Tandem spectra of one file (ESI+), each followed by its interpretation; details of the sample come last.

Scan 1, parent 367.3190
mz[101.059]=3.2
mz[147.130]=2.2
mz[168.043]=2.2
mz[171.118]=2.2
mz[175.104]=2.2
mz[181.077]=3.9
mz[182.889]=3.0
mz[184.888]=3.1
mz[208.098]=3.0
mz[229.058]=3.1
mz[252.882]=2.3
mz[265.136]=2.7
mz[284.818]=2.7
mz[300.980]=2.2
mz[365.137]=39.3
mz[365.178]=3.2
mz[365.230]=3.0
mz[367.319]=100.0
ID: Ion formula probably C21H44NaO3+. A better scan would help confirm this. Elutes at 8.0 min.

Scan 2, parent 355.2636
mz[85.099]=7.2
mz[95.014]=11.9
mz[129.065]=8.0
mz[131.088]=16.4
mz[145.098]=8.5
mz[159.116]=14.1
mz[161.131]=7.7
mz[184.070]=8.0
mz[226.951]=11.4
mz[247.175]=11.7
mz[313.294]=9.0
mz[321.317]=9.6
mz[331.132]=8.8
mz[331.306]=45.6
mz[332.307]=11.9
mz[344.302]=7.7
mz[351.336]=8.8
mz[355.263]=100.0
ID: Composition C24H35O2+; not identified further. A better scan would help confirm this. Elutes at 7.9 min.

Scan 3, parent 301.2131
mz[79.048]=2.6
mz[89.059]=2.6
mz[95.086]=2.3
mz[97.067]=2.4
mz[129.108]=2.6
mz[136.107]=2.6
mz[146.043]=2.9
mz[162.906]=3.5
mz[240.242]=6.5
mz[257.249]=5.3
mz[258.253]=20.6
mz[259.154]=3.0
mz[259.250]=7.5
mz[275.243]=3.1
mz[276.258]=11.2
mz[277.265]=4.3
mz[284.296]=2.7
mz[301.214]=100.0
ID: Fragments with one fitting formula: 95.086 C7H11+. Elutes at 7.5 min.

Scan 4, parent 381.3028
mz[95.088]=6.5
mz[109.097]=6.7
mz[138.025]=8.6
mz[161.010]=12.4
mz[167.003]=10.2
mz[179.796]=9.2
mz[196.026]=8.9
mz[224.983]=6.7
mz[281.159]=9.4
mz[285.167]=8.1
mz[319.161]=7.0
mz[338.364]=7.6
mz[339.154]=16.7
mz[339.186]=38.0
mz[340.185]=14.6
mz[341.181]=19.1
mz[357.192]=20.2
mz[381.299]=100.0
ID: Ion formula probably C23H41O4+. A better scan would help confirm this. Some main peaks are unassigned, so the spectrum may be mixed. Elutes at 7.6 min.

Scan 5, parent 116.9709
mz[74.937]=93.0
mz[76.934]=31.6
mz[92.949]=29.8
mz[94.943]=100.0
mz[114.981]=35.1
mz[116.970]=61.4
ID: Reads as inorganic or metal-containing ion. A better scan would help confirm this. Confidence 0.74. Elutes at 8.0 min.

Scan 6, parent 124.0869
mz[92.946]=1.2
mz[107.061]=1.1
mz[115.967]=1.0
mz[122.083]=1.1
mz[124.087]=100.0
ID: Ion formula probably C6H10N3+. A better scan would help confirm this. Elutes at 7.8 min.

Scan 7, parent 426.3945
mz[138.128]=8.0 C9H16N+
mz[166.121]=11.1
mz[184.133]=33.4 C10H18NO2+
mz[240.266]=6.7
mz[242.283]=15.4
mz[380.390]=16.6 C25H50NO+
mz[408.384]=100.0 C26H50NO2+
mz[409.387]=25.7
mz[410.394]=5.2
mz[426.397]=56.1 precursor
ID: Composition C26H52NO3+; not identified further. A better scan would help confirm this. Confidence 0.96. Elutes at 7.7 min.

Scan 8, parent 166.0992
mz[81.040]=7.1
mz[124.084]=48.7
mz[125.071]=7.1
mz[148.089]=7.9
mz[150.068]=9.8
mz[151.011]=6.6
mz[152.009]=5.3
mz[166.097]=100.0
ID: Losses from the precursor: H2O to 148.089. Fragments with one fitting formula: 125.071 C6H9N2O+. Elutes at 7.6 min.

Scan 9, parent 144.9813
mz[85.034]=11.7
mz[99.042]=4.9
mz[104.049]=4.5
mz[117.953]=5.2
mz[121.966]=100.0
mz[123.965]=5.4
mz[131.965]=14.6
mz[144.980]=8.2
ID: Reads as inorganic or metal-containing ion. Confidence 0.80. Elutes at 7.9 min.

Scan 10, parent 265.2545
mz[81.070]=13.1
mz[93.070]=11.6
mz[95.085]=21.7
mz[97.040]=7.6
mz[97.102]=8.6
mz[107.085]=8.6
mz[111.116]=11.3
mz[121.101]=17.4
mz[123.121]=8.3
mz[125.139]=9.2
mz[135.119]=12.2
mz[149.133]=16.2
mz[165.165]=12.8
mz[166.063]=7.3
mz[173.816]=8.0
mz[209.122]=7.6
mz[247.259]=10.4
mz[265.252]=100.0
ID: Composition C18H33O+; not identified further. A better scan would help confirm this. Elutes at 7.7 min.

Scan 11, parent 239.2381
mz[81.070]=44.4 C6H9+
mz[83.082]=13.0
mz[85.101]=28.9 C6H13+
mz[86.103]=9.9
mz[93.070]=8.0 C7H9+
mz[95.086]=100.0 C7H11+
mz[97.102]=11.9 C7H13+
mz[99.115]=11.6
mz[109.102]=22.9 C8H13+
mz[111.116]=8.0
mz[113.133]=4.7 C8H17+
mz[123.114]=9.1
mz[135.045]=4.9
mz[137.132]=9.7 C10H17+
mz[139.147]=4.4
mz[187.140]=8.8
mz[221.230]=4.6
mz[239.238]=13.7 precursor
ID: Tentatively Palmitic acid, CCCCCCCCCCCCCCCC(=O)O or a related isomer (C16H32O2, [M+H-H2O]+). Class: Fatty Acyls. Confidence 0.62. Elutes at 7.5 min.
Ranked candidates for C16H32O2 [M+H-H2O]+: Palmitic acid, CCCCCCCCCCCCCCCC(=O)O, p=0.62; none of these, p=0.38

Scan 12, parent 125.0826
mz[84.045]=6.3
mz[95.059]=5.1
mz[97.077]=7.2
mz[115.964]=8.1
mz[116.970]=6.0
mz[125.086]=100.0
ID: Ion formula probably C5H9N4+. A better scan would help confirm this. Elutes at 8.1 min.

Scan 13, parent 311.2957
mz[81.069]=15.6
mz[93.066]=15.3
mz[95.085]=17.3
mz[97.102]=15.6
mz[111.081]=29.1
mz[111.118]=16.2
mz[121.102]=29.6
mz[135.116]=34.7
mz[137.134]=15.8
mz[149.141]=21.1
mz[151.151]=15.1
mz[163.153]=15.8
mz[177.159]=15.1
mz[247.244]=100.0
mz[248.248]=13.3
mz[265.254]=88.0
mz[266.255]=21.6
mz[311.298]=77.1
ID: Losses from the precursor: C2H6O to 265.254. Fragments with one fitting formula: 111.081 C7H11O+. Elutes at 7.4 min.

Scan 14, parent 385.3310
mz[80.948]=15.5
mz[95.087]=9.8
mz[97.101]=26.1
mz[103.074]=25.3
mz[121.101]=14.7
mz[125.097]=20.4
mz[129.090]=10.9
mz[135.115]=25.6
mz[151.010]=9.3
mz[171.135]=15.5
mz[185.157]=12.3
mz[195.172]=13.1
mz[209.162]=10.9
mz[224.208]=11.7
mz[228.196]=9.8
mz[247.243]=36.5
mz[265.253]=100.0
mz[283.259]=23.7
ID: Composition C23H45O4+; not identified further. A better scan would help confirm this. Elutes at 7.9 min.

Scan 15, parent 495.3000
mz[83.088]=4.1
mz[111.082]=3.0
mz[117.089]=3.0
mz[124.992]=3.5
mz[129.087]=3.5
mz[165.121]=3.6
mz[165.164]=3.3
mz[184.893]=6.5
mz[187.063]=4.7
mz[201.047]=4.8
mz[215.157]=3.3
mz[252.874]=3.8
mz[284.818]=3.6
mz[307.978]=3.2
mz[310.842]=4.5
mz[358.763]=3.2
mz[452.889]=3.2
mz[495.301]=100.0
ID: Ion formula probably C29H45NaO3P+. Another ion of the same compound would help confirm this. Elutes at 8.2 min.

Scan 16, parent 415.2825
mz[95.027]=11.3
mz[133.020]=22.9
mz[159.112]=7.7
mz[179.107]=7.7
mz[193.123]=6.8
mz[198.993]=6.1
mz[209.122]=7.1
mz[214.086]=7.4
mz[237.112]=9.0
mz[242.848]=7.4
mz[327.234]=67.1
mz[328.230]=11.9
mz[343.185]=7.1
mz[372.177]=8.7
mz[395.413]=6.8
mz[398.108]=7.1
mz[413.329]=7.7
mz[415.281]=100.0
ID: Ion formula probably C24H40NaO4+. A better scan would help confirm this. Elutes at 7.7 min.

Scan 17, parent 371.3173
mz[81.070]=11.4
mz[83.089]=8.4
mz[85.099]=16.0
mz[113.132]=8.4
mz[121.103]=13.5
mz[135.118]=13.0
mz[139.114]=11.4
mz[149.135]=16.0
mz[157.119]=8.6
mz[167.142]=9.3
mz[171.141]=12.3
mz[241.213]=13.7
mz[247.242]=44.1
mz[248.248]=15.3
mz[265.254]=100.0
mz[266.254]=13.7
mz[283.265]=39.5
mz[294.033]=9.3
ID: Ion formula probably C22H43O4+. Elutes at 7.7 min.

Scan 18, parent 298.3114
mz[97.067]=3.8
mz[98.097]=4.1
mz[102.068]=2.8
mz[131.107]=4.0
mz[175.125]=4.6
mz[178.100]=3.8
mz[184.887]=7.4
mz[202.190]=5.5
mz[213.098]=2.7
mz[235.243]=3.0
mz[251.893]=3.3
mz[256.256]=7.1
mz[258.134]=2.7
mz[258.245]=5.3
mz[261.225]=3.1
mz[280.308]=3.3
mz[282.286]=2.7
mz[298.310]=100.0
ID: Likely formula C19H39NO ([M+H]+, ion C19H40NO+). Elutes at 7.8 min.

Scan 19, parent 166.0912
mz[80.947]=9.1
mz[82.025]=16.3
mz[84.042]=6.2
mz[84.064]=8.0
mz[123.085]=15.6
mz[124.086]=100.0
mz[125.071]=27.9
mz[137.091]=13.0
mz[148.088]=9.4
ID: Losses from the precursor: HNCO to 123.085. Elutes at 8.0 min.

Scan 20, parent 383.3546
mz[109.102]=100.0 C8H13+
mz[110.107]=8.9
mz[127.114]=20.7
mz[338.344]=6.9
mz[361.187]=4.6
mz[365.340]=4.1
mz[381.307]=4.4
ID: Composition C24H47O3+; not identified further. A better scan would help confirm this. Confidence 0.94. Elutes at 7.7 min.

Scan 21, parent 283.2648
mz[81.070]=19.0 C6H9+
mz[83.085]=23.0 C6H11+
mz[85.100]=38.9
mz[97.100]=25.8
mz[99.117]=29.1 C7H15+
mz[107.086]=19.7 C8H11+
mz[121.102]=25.6 C9H13+
mz[135.117]=43.0 C10H15+
mz[139.111]=23.7 C9H15O+
mz[153.128]=24.6 C10H17O+
mz[163.151]=18.7
mz[167.143]=30.2 C11H19O+
mz[181.162]=22.6
mz[195.176]=29.6
mz[247.243]=73.4 C18H31+
mz[248.245]=21.1
mz[265.256]=100.0
mz[266.260]=18.2
ID: Composition C18H35O2+; not identified further. Confidence 1.00. Elutes at 7.6 min.

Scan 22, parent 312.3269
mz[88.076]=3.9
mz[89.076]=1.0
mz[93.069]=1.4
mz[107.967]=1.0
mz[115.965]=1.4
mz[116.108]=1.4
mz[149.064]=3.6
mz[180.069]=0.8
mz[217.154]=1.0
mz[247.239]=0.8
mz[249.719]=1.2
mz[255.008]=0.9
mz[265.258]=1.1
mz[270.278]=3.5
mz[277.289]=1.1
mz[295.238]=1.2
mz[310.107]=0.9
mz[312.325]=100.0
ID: Ion formula probably C20H42NO+. Elutes at 7.9 min.

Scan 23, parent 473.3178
mz[162.905]=7.7
mz[173.038]=11.2
mz[249.068]=41.0 C13H14O3P+
mz[250.069]=9.7
mz[284.822]=6.5
mz[291.877]=5.4
mz[302.830]=6.9
mz[305.128]=44.2
mz[306.138]=9.1
mz[361.156]=6.8
mz[361.194]=100.0 C21H30O3P+
mz[362.197]=36.5
mz[413.269]=7.7
mz[417.255]=35.5 C25H38O3P+
mz[418.266]=8.1
mz[452.314]=7.7
mz[471.334]=6.8
mz[473.317]=96.6 precursor
ID: Likely formula C29H45O3P ([M+H]+, ion C29H46O3P+). Class: Benzene and substituted derivatives. A better scan would help confirm this. Confidence 0.71. Elutes at 8.2 min.
Ranked candidates for C29H45O3P [M+H]+: bis(2,4-ditert-butylphenyl) methyl phosphite, COP(Oc1ccc(C(C)(C)C)cc1C(C)(C)C)Oc1ccc(C(C)(C)C)cc1C(C)(C)C, p=0.17; CC(C)(C)c1ccc(OP(C)(=O)Oc2ccc(C(C)(C)C)cc2C(C)(C)C)c(C(C)(C)C)c1, p=0.15; none of these, p=0.68

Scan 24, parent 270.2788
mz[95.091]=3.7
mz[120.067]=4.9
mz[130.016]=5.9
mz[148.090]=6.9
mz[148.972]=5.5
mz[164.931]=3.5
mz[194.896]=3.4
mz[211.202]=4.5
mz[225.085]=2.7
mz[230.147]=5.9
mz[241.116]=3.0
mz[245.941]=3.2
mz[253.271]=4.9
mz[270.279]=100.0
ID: Ion formula probably C17H36NO+. A better scan would help confirm this. Elutes at 8.0 min.

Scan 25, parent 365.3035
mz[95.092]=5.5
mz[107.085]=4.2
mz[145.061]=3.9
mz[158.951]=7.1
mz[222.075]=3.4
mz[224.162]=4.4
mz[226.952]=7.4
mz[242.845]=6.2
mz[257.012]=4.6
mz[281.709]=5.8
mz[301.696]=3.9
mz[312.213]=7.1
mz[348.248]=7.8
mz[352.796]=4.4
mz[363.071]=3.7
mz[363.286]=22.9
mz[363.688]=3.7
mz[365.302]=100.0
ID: Ion formula probably C21H42NaO3+. A better scan would help confirm this. Elutes at 7.5 min.

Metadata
Organism or sample type: Homo sapiens
Acquired on: impact
Study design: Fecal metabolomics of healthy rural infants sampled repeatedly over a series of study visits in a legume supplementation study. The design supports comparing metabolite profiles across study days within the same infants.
Material: feces
Clinical group: healthy
Method: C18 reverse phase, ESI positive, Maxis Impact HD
Extract: ethanol-water (9:1)
Time: day 24
Study: Malawi Legume Study
Tags: Stool, metabolomics
Accession: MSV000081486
